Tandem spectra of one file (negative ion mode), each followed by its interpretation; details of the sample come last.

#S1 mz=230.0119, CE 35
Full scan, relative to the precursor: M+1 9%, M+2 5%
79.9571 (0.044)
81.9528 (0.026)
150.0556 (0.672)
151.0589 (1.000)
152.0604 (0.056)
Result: Ion formula C8H8NO5S-; adduct and structure open. Some main peaks are unassigned, so the spectrum may be mixed. RT = 3.3 min

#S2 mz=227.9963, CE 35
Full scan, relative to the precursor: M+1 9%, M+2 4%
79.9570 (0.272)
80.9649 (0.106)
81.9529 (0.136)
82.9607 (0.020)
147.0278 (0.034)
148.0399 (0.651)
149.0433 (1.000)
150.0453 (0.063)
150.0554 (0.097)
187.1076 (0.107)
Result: C8H6NO5S-; most likely C8H7NO5S as [M-H]-. No structure assigned. Some main peaks are unassigned, so the spectrum may be mixed. RT = 3.2 min

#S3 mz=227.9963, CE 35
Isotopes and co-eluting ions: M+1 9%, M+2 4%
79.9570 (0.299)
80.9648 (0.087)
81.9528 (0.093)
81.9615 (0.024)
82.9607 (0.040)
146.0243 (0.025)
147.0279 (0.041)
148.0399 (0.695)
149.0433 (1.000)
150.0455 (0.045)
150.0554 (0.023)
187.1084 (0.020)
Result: C8H6NO5S-; most likely C8H7NO5S as [M-H]-. No structure assigned. Some main peaks are unassigned, so the spectrum may be mixed. RT = 3.2 min

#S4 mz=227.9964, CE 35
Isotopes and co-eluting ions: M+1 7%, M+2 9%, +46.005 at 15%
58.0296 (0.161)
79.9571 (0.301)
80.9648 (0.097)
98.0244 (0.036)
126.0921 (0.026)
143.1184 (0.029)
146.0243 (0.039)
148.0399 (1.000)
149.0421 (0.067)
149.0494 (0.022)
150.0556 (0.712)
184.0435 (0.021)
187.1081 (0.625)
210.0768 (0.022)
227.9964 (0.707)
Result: Ion formula C8H6NO5S-; adduct and structure open. A better scan would help confirm this. RT = 3.3 min

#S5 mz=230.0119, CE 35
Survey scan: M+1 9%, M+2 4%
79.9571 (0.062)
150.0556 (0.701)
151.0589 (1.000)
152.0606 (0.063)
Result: Ion formula C8H8NO5S-; adduct and structure open. Some main peaks are unassigned, so the spectrum may be mixed. RT = 3.4 min

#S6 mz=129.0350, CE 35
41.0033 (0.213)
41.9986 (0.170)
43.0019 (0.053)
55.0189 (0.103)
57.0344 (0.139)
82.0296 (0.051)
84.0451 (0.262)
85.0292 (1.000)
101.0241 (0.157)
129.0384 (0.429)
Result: No annotation. RT = 3.3 min

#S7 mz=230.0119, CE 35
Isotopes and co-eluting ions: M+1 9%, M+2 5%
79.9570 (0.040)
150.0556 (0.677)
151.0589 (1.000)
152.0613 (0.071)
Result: Ion formula C8H8NO5S-; adduct and structure open. Some main peaks are unassigned, so the spectrum may be mixed. RT = 3.4 min

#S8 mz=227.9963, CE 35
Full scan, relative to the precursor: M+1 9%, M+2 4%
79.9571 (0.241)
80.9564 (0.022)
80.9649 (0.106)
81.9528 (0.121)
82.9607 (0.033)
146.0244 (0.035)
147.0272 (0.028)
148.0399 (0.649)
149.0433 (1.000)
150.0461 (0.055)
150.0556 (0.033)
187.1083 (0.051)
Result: C8H6NO5S-; most likely C8H7NO5S as [M-H]-. No structure assigned. Some main peaks are unassigned, so the spectrum may be mixed. RT = 3.2 min

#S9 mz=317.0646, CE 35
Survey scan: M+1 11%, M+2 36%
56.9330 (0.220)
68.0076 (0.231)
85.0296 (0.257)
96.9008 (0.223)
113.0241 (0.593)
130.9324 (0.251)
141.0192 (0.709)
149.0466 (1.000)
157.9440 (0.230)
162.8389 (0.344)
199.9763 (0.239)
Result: Tentative composition C16H13O7-. A better scan would help confirm this. RT = 3.1 min

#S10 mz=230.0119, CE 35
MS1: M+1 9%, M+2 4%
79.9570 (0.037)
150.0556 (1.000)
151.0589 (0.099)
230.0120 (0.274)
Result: Likely Paracetamol sulfate, CC(=O)Nc1ccc(OS(=O)(=O)O)cc1 (C8H9NO5S, [M-H]-). Estimated probability 0.86. RT = 3.3 min.
Candidates for C8H9NO5S [M-H]-, with the chance of each: 86% Paracetamol sulfate, CC(=O)Nc1ccc(OS(=O)(=O)O)cc1; 14% something else
Assigned peaks: 230.0120 precursor; 150.0556 C8H8NO2- (*Oc1ccc(NC(C)=O)cc1)

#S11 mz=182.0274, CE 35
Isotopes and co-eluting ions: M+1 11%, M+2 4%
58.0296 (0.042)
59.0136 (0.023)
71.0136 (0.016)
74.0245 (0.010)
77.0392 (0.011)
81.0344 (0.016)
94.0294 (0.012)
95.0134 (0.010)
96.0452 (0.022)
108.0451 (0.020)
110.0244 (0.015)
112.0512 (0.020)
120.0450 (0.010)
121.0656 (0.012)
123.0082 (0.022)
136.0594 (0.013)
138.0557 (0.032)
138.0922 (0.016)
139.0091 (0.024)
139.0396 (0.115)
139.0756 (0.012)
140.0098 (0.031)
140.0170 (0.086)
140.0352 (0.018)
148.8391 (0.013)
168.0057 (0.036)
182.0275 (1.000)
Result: Ion formula C8H8NO2S-; adduct and structure open. A better scan would help confirm this. RT = 3.4 min

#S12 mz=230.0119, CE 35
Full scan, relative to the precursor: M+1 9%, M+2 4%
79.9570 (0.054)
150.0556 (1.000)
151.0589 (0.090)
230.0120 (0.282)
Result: Likely Paracetamol sulfate, CC(=O)Nc1ccc(OS(=O)(=O)O)cc1 (C8H9NO5S, [M-H]-). Estimated probability 0.86. RT = 3.4 min.
Candidates for C8H9NO5S [M-H]-, with the chance of each: 86% Paracetamol sulfate, CC(=O)Nc1ccc(OS(=O)(=O)O)cc1; 14% something else
Assigned peaks: 230.0120 precursor; 150.0556 C8H8NO2- (*Oc1ccc(NC(C)=O)cc1)

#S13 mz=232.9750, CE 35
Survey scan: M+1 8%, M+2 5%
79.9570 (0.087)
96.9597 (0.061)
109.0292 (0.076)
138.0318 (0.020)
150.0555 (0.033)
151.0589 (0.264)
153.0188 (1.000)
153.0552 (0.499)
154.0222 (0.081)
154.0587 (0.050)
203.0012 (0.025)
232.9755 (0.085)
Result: C7H5O7S-; most likely C7H6O7S as [M-H]-. No structure assigned. This spectrum alone may not be enough to confirm it. Estimated probability 0.70. RT = 3.4 min.
Candidates for C7H6O7S [M-H]-, with the chance of each: 26% 3,5-Dihydroxybenzoic acid sulfate, O=C(O)c1cc(O)cc(OS(=O)(=O)O)c1; 3% 4-Hydroxy-3-(sulfooxy)benzoic acid, O=C(O)c1ccc(O)c(OS(=O)(=O)O)c1; 3% O=C(O)c1ccc(OS(=O)(=O)O)c(O)c1; 68% something else
Assigned peaks: 232.9755 precursor; 153.0188 C7H5O4- (SO3 lost); 109.0292 C6H5O2-; 96.9597 HO4S-

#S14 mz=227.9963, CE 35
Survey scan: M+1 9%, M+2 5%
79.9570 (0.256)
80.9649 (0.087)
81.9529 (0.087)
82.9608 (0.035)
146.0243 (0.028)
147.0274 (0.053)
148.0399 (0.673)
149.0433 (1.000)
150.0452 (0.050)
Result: C8H6NO5S-; most likely C8H7NO5S as [M-H]-. No structure assigned. Some main peaks are unassigned, so the spectrum may be mixed. RT = 3.2 min

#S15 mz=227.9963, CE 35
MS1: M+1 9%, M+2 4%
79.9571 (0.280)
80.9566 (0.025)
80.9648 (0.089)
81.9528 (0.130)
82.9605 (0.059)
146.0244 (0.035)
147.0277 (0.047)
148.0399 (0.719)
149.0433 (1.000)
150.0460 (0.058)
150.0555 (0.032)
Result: C8H6NO5S-; most likely C8H7NO5S as [M-H]-. No structure assigned. Some main peaks are unassigned, so the spectrum may be mixed. RT = 3.2 min

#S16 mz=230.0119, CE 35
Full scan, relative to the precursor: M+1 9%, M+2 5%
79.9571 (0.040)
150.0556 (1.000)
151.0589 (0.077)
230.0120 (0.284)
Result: Likely Paracetamol sulfate, CC(=O)Nc1ccc(OS(=O)(=O)O)cc1 (C8H9NO5S, [M-H]-). Estimated probability 0.86. RT = 3.3 min.
Candidates for C8H9NO5S [M-H]-, with the chance of each: 86% Paracetamol sulfate, CC(=O)Nc1ccc(OS(=O)(=O)O)cc1; 14% something else
Assigned peaks: 230.0120 precursor; 150.0556 C8H8NO2- (*Oc1ccc(NC(C)=O)cc1)

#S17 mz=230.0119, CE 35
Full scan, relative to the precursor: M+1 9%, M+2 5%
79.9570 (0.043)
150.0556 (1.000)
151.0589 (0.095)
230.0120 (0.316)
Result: Likely Paracetamol sulfate, CC(=O)Nc1ccc(OS(=O)(=O)O)cc1 (C8H9NO5S, [M-H]-). Estimated probability 0.86. RT = 3.4 min.
Candidates for C8H9NO5S [M-H]-, with the chance of each: 86% Paracetamol sulfate, CC(=O)Nc1ccc(OS(=O)(=O)O)cc1; 14% something else
Assigned peaks: 230.0120 precursor; 150.0556 C8H8NO2- (*Oc1ccc(NC(C)=O)cc1)

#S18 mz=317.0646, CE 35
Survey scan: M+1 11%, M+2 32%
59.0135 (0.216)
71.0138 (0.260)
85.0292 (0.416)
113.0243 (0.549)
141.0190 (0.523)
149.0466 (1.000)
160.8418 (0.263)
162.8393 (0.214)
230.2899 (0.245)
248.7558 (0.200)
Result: Tentative composition C16H13O7-. Estimated probability 0.72. RT = 3.2 min.
Assigned peaks: 141.0190 C6H5O4-; 113.0243 C5H5O3-; 85.0292 C4H5O2-; 71.0138 C3H3O2-; 59.0135 C2H3O2-

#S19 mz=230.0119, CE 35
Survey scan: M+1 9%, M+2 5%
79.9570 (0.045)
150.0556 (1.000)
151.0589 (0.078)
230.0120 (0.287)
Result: Likely Paracetamol sulfate, CC(=O)Nc1ccc(OS(=O)(=O)O)cc1 (C8H9NO5S, [M-H]-). Estimated probability 0.86. RT = 3.3 min.
Candidates for C8H9NO5S [M-H]-, with the chance of each: 86% Paracetamol sulfate, CC(=O)Nc1ccc(OS(=O)(=O)O)cc1; 14% something else
Assigned peaks: 230.0120 precursor; 150.0556 C8H8NO2- (*Oc1ccc(NC(C)=O)cc1)

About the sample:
Acquired on: Thermo Orbitrap Exploris 480
Run type: pooled QC
This injection: chromatography: Reversed phase; ACQUITY UPLC HSS C18 (100 x 2.1mm,1.8um); sample source: Solvent Mixture; material: Urine
Project: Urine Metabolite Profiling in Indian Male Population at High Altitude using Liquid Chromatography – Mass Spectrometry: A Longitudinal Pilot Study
